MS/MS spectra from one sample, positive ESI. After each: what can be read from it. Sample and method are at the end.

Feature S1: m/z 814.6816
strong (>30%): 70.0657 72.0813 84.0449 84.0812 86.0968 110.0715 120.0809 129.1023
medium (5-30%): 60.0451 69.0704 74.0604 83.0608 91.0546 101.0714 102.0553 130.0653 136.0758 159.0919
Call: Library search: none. No confident formula. Fragments with one fitting formula: 159.0919 C10H11N2+, 130.0653 C9H8N+, 120.0809 C8H10N+, 110.0715 C5H8N3+, 102.0553 C4H8NO2+, 101.0714 C4H9N2O+, 91.0546 C7H7+, 86.0968 C5H12N+, 84.0812 C5H10N+, 84.0449 C4H6NO+, 83.0608 C4H7N2+, 74.0604 C3H8NO+, 72.0813 C4H10N+, 70.0657 C4H8N+, 69.0704 C5H9+, 60.0451 C2H6NO+. Possible markers: 120.0809 (phenylalanine immonium), 110.0715 (histidine immonium), 86.0968 (leucine or isoleucine immonium). Retention 6.1 min.

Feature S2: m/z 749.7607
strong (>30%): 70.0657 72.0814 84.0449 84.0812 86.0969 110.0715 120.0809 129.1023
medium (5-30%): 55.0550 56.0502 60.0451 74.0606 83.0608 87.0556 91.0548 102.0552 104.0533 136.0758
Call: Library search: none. Tentative formulas, best first: C52H97N2+ (58% of fragment height). Fragments with one fitting formula: 120.0809 C8H10N+, 110.0715 C5H8N3+, 102.0552 C4H8NO2+, 91.0548 C7H7+, 87.0556 C3H7N2O+, 86.0969 C5H12N+, 84.0812 C5H10N+, 84.0449 C4H6NO+, 83.0608 C4H7N2+, 74.0606 C3H8NO+, 72.0814 C4H10N+, 70.0657 C4H8N+, 60.0451 C2H6NO+, 56.0502 C3H6N+, 55.0550 C4H7+. Possible markers: 120.0809 (phenylalanine immonium), 110.0715 (histidine immonium), 84.0812 (lysine or pipecolate immonium). Retention 5.9 min.

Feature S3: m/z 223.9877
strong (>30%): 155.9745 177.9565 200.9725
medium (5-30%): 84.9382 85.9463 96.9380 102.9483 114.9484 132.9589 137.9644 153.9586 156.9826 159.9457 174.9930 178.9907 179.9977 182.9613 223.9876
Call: Reads as inorganic or metal-containing ion. Estimated probability 0.80. Retention 3.2 min.

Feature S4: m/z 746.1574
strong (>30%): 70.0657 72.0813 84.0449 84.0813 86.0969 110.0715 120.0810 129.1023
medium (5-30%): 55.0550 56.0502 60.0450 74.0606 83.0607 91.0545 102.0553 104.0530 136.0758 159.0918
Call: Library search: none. No confident formula. Fragments with one fitting formula: 159.0918 C10H11N2+, 120.0810 C8H10N+, 110.0715 C5H8N3+, 102.0553 C4H8NO2+, 91.0545 C7H7+, 86.0969 C5H12N+, 84.0813 C5H10N+, 84.0449 C4H6NO+, 83.0607 C4H7N2+, 74.0606 C3H8NO+, 72.0813 C4H10N+, 70.0657 C4H8N+, 60.0450 C2H6NO+, 56.0502 C3H6N+, 55.0550 C4H7+. Possible markers: 120.0810 (phenylalanine immonium), 110.0715 (histidine immonium), 84.0813 (lysine or pipecolate immonium). Retention 5.9 min.

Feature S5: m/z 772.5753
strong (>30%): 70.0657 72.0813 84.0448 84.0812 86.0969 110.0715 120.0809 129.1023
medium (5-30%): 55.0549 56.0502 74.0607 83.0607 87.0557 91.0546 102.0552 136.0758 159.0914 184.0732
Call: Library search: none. No confident formula. Fragments with one fitting formula: 159.0914 C10H11N2+, 120.0809 C8H10N+, 110.0715 C5H8N3+, 102.0552 C4H8NO2+, 91.0546 C7H7+, 87.0557 C3H7N2O+, 86.0969 C5H12N+, 84.0812 C5H10N+, 84.0448 C4H6NO+, 83.0607 C4H7N2+, 74.0607 C3H8NO+, 72.0813 C4H10N+, 70.0657 C4H8N+, 56.0502 C3H6N+, 55.0549 C4H7+. Possible markers: 120.0809 (phenylalanine immonium), 110.0715 (histidine immonium), 84.0812 (lysine or pipecolate immonium). Retention 5.8 min.

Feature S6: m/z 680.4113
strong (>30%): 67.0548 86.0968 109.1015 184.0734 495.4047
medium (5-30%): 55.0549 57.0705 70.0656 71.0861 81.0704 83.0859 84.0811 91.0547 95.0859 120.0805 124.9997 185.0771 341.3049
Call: A weak lead: PS 27:1;O, C33H62NO11P, [M+H]+. Estimated probability 0.68. Retention 3.2 min.
Assigned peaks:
55.0549 C4H7+
57.0705 C4H9+
67.0548 C5H7+
70.0656 C4H8N+
71.0861 C5H11+
81.0704 C6H9+
83.0859 C6H11+
84.0811 C5H10N+
86.0968 C5H12N+
91.0547 C7H7+
95.0859 C7H11+
109.1015 C8H13+
120.0805 C8H10N+
124.9997 C2H6O4P+
184.0734 C5H15NO4P+
341.3049 C21H41O3+
495.4047 C30H55O5+ loss of C3H8NO6P

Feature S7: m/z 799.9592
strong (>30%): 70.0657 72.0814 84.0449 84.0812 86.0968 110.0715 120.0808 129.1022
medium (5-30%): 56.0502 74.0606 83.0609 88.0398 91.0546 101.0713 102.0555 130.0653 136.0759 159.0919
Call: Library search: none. No confident formula. Fragments with one fitting formula: 159.0919 C10H11N2+, 130.0653 C9H8N+, 120.0808 C8H10N+, 110.0715 C5H8N3+, 102.0555 C4H8NO2+, 101.0713 C4H9N2O+, 91.0546 C7H7+, 88.0398 C3H6NO2+, 86.0968 C5H12N+, 84.0812 C5H10N+, 84.0449 C4H6NO+, 83.0609 C4H7N2+, 74.0606 C3H8NO+, 72.0814 C4H10N+, 70.0657 C4H8N+, 56.0502 C3H6N+. Possible markers: 120.0808 (phenylalanine immonium), 110.0715 (histidine immonium), 86.0968 (leucine or isoleucine immonium). Retention 6.1 min.

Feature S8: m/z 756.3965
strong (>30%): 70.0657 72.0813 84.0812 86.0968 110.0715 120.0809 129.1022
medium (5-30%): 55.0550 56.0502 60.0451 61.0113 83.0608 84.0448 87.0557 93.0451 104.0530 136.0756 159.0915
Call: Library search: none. No confident formula. Fragments with one fitting formula: 159.0915 C10H11N2+, 120.0809 C8H10N+, 110.0715 C5H8N3+, 93.0451 C5H5N2+, 87.0557 C3H7N2O+, 86.0968 C5H12N+, 84.0812 C5H10N+, 84.0448 C4H6NO+, 83.0608 C4H7N2+, 72.0813 C4H10N+, 70.0657 C4H8N+, 60.0451 C2H6NO+, 56.0502 C3H6N+, 55.0550 C4H7+. Possible markers: 120.0809 (phenylalanine immonium), 110.0715 (histidine immonium), 86.0968 (leucine or isoleucine immonium). Retention 6.0 min.

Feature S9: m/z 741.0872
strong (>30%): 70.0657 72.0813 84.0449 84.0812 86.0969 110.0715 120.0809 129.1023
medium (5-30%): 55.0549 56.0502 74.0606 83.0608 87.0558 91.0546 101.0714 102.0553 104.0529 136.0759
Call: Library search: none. No confident formula. Fragments with one fitting formula: 120.0809 C8H10N+, 110.0715 C5H8N3+, 102.0553 C4H8NO2+, 101.0714 C4H9N2O+, 91.0546 C7H7+, 87.0558 C3H7N2O+, 86.0969 C5H12N+, 84.0812 C5H10N+, 84.0449 C4H6NO+, 83.0608 C4H7N2+, 74.0606 C3H8NO+, 72.0813 C4H10N+, 70.0657 C4H8N+, 56.0502 C3H6N+, 55.0549 C4H7+. Possible markers: 120.0809 (phenylalanine immonium), 110.0715 (histidine immonium), 86.0969 (leucine or isoleucine immonium). Retention 6.0 min.

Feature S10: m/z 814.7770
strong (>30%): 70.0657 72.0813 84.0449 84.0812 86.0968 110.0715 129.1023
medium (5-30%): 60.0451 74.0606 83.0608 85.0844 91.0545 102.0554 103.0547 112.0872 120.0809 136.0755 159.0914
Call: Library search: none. No confident formula. Fragments with one fitting formula: 159.0914 C10H11N2+, 120.0809 C8H10N+, 112.0872 C5H10N3+, 110.0715 C5H8N3+, 103.0547 C8H7+, 102.0554 C4H8NO2+, 91.0545 C7H7+, 86.0968 C5H12N+, 84.0812 C5H10N+, 84.0449 C4H6NO+, 83.0608 C4H7N2+, 74.0606 C3H8NO+, 72.0813 C4H10N+, 70.0657 C4H8N+, 60.0451 C2H6NO+. Possible markers: 120.0809 (phenylalanine immonium), 110.0715 (histidine immonium), 86.0968 (leucine or isoleucine immonium). Retention 6.1 min.

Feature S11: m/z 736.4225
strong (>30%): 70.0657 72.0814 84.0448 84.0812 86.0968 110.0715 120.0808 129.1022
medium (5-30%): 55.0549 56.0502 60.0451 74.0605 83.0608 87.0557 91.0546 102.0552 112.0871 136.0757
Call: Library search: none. No confident formula. Fragments with one fitting formula: 120.0808 C8H10N+, 112.0871 C5H10N3+, 110.0715 C5H8N3+, 102.0552 C4H8NO2+, 91.0546 C7H7+, 87.0557 C3H7N2O+, 86.0968 C5H12N+, 84.0812 C5H10N+, 84.0448 C4H6NO+, 83.0608 C4H7N2+, 74.0605 C3H8NO+, 72.0814 C4H10N+, 70.0657 C4H8N+, 60.0451 C2H6NO+, 56.0502 C3H6N+, 55.0549 C4H7+. Possible markers: 120.0808 (phenylalanine immonium), 110.0715 (histidine immonium), 86.0968 (leucine or isoleucine immonium). Retention 6.1 min.

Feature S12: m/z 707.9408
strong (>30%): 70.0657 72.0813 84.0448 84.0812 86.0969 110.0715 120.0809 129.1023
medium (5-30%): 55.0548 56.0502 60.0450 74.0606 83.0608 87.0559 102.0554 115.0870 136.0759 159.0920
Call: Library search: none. No confident formula. Fragments with one fitting formula: 159.0920 C10H11N2+, 120.0809 C8H10N+, 115.0870 C5H11N2O+, 110.0715 C5H8N3+, 102.0554 C4H8NO2+, 87.0559 C3H7N2O+, 86.0969 C5H12N+, 84.0812 C5H10N+, 84.0448 C4H6NO+, 83.0608 C4H7N2+, 74.0606 C3H8NO+, 72.0813 C4H10N+, 70.0657 C4H8N+, 60.0450 C2H6NO+, 56.0502 C3H6N+, 55.0548 C4H7+. Possible markers: 120.0809 (phenylalanine immonium), 110.0715 (histidine immonium), 86.0969 (leucine or isoleucine immonium). Retention 6.0 min.

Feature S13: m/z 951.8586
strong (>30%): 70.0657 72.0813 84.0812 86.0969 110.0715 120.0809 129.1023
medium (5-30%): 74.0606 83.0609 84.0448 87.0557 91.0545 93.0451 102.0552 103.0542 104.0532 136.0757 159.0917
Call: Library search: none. No confident formula. Fragments with one fitting formula: 159.0917 C10H11N2+, 120.0809 C8H10N+, 110.0715 C5H8N3+, 103.0542 C8H7+, 102.0552 C4H8NO2+, 93.0451 C5H5N2+, 91.0545 C7H7+, 87.0557 C3H7N2O+, 86.0969 C5H12N+, 84.0812 C5H10N+, 84.0448 C4H6NO+, 83.0609 C4H7N2+, 74.0606 C3H8NO+, 72.0813 C4H10N+, 70.0657 C4H8N+. Possible markers: 120.0809 (phenylalanine immonium), 110.0715 (histidine immonium), 84.0812 (lysine or pipecolate immonium). Retention 5.8 min.

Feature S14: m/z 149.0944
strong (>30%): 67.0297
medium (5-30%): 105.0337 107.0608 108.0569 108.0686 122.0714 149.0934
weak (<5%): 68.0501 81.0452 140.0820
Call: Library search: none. No confident formula. Fragments with one fitting formula: 122.0714 C6H8N3+, 107.0608 C6H7N2+. Retention 5.4 min.

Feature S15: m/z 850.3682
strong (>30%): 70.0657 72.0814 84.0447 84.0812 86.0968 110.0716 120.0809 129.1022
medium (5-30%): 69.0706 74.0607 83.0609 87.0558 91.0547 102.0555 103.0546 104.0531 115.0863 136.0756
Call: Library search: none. No confident formula. Fragments with one fitting formula: 120.0809 C8H10N+, 115.0863 C5H11N2O+, 110.0716 C5H8N3+, 103.0546 C8H7+, 102.0555 C4H8NO2+, 91.0547 C7H7+, 87.0558 C3H7N2O+, 86.0968 C5H12N+, 84.0812 C5H10N+, 84.0447 C4H6NO+, 83.0609 C4H7N2+, 74.0607 C3H8NO+, 72.0814 C4H10N+, 70.0657 C4H8N+, 69.0706 C5H9+. Possible markers: 120.0809 (phenylalanine immonium), 110.0716 (histidine immonium), 86.0968 (leucine or isoleucine immonium). Retention 6.2 min.

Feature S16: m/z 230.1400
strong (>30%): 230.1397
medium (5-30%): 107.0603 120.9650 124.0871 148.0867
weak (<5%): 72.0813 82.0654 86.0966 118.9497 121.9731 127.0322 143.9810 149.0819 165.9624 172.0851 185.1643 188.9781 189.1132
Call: Tentative composition C12H16N5+. A better scan would help confirm this. Estimated probability 0.74. Retention 5.7 min.
Assigned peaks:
72.0813 C4H10N+ loss of C8H6N4
82.0654 C5H8N+ loss of C7H8N4
86.0966 C5H12N+ loss of C7H4N4
107.0603 C6H7N2+ loss of C6H9N3
124.0871 C6H10N3+ loss of C6H6N2
148.0867 C8H10N3+ loss of C4H6N2
149.0819 C7H9N4+ loss of C5H7N
189.1132 C10H13N4+ loss of C2H3N
230.1397 precursor

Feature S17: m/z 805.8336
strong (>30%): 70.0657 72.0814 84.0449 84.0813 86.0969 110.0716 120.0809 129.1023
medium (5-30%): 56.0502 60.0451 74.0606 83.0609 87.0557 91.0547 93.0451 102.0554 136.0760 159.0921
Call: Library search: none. No confident formula. Fragments with one fitting formula: 159.0921 C10H11N2+, 136.0760 C8H10NO+, 120.0809 C8H10N+, 110.0716 C5H8N3+, 102.0554 C4H8NO2+, 93.0451 C5H5N2+, 91.0547 C7H7+, 87.0557 C3H7N2O+, 86.0969 C5H12N+, 84.0813 C5H10N+, 84.0449 C4H6NO+, 83.0609 C4H7N2+, 74.0606 C3H8NO+, 72.0814 C4H10N+, 70.0657 C4H8N+, 60.0451 C2H6NO+, 56.0502 C3H6N+. Possible markers: 136.0760 (tyrosine immonium), 120.0809 (phenylalanine immonium), 110.0716 (histidine immonium). Retention 5.9 min.

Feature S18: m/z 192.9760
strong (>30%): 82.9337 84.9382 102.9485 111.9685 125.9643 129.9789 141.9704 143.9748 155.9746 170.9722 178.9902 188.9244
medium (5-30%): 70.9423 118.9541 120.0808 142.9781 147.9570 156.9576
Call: Reads as inorganic or metal-containing ion. Estimated probability 0.80. Retention 6.4 min.

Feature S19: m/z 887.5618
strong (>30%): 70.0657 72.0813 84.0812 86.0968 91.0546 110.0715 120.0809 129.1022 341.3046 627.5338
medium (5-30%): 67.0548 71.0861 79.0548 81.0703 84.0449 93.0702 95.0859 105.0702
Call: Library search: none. No confident formula. Fragments with one fitting formula: 120.0809 C8H10N+, 110.0715 C5H8N3+, 105.0702 C8H9+, 95.0859 C7H11+, 93.0702 C7H9+, 91.0546 C7H7+, 86.0968 C5H12N+, 84.0812 C5H10N+, 84.0449 C4H6NO+, 81.0703 C6H9+, 79.0548 C6H7+, 72.0813 C4H10N+, 71.0861 C5H11+, 70.0657 C4H8N+, 67.0548 C5H7+. Possible markers: 120.0809 (phenylalanine immonium), 110.0715 (histidine immonium), 91.0546 (benzyl or tropylium). Retention 5.7 min.

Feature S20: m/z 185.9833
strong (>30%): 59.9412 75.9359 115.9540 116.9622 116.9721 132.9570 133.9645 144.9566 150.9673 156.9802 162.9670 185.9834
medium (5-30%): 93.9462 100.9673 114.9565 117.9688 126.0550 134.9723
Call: Reads as inorganic or metal-containing ion. Estimated probability 0.80. Retention 5.9 min.

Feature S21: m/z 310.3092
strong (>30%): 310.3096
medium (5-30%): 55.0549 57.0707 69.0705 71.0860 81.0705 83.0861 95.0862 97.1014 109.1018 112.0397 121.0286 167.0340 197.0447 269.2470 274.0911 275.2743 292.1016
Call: Tentative composition C20H40NO+. Estimated probability 0.55. Retention 3.3 min.
Assigned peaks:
55.0549 C4H7+
57.0707 C4H9+
69.0705 C5H9+
71.0860 C5H11+
81.0705 C6H9+
83.0861 C6H11+
95.0862 C7H11+
97.1014 C7H13+
109.1018 C8H13+
275.2743 C20H35+ loss of H2O + NH3
310.3096 precursor

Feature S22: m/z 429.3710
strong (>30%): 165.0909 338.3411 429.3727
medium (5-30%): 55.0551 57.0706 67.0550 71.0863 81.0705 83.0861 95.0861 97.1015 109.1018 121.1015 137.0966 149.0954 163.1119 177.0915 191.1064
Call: The ion is C29H49O2+. Likely class: Prenol lipids. A better scan would help confirm this. Estimated probability 0.96. Retention 3.8 min.
Assigned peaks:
55.0551 C4H7+
57.0706 C4H9+
67.0550 C5H7+
71.0863 C5H11+
81.0705 C6H9+
83.0861 C6H11+
95.0861 C7H11+
97.1015 C7H13+
109.1018 C8H13+
121.1015 C9H13+
137.0966 C9H13O+
163.1119 C11H15O+
165.0909 C10H13O2+
177.0915 C11H13O2+
191.1064 C12H15O2+
429.3727 precursor
Structure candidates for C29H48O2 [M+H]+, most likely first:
Cc1c(C)c2c(c(C)c1O)CCC(C)(C=CCC(C)CCCC(C)CCCC(C)C)O2, p=23%
other, p=77%

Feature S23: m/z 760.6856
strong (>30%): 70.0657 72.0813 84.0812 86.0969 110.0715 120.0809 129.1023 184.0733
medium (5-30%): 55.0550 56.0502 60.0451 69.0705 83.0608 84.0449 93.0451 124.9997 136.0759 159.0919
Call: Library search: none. No confident formula. Fragments with one fitting formula: 159.0919 C10H11N2+, 120.0809 C8H10N+, 110.0715 C5H8N3+, 93.0451 C5H5N2+, 86.0969 C5H12N+, 84.0812 C5H10N+, 84.0449 C4H6NO+, 83.0608 C4H7N2+, 72.0813 C4H10N+, 70.0657 C4H8N+, 69.0705 C5H9+, 60.0451 C2H6NO+, 56.0502 C3H6N+, 55.0550 C4H7+. Possible markers: 120.0809 (phenylalanine immonium), 110.0715 (histidine immonium), 84.0812 (lysine or pipecolate immonium). Retention 5.8 min.

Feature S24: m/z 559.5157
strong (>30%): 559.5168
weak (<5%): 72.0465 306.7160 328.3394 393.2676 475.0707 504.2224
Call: The ion is C34H68N2NaO2+. Another ion of the same compound would help confirm this. Retention 4.1 min.

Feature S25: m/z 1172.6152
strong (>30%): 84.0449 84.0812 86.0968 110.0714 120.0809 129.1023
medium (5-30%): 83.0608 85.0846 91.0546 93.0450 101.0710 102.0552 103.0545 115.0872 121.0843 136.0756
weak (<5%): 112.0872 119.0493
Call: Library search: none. No confident formula. Fragments with one fitting formula: 120.0809 C8H10N+, 115.0872 C5H11N2O+, 110.0714 C5H8N3+, 103.0545 C8H7+, 102.0552 C4H8NO2+, 101.0710 C4H9N2O+, 93.0450 C5H5N2+, 91.0546 C7H7+, 86.0968 C5H12N+, 84.0812 C5H10N+, 84.0449 C4H6NO+, 83.0608 C4H7N2+. Possible markers: 120.0809 (phenylalanine immonium), 110.0714 (histidine immonium), 86.0968 (leucine or isoleucine immonium). Retention 6.1 min.

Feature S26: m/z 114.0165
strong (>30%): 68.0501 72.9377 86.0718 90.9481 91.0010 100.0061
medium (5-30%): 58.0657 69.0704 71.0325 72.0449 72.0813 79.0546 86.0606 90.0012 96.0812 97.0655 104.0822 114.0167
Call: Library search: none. No confident formula. Retention 5.8 min.

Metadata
Mass spectrometer: Q Exactive Plus
Method: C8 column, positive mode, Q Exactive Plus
Run type: pooled QC
Study: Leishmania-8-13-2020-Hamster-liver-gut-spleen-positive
